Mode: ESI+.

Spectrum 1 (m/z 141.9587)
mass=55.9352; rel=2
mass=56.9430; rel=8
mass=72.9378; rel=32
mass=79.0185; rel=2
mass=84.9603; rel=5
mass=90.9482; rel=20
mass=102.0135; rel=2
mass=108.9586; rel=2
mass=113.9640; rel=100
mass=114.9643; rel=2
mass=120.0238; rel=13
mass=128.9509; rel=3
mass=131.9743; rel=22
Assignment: Likely inorganic or metal-containing ion. (p = 0.80). Observed at 3 s.

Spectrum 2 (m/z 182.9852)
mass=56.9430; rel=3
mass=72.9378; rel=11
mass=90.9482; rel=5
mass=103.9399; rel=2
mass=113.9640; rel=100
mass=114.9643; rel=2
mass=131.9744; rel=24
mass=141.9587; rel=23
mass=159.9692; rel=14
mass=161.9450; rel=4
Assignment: Likely inorganic or metal-containing ion. (p = 0.80). Observed at 3 s.

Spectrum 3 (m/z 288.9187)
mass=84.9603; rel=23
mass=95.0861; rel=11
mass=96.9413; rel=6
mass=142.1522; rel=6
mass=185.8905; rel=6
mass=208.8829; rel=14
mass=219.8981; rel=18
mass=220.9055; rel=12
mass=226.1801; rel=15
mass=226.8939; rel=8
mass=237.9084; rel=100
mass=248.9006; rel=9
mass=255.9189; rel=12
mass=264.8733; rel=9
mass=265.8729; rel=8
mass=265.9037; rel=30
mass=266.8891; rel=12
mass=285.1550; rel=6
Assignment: Likely inorganic or metal-containing ion. (p = 0.80). Observed at 3 s.

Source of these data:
Acquired on: Q Exactive
Study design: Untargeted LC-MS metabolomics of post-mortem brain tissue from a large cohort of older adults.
Material: standard mix
Run type: standard
Project: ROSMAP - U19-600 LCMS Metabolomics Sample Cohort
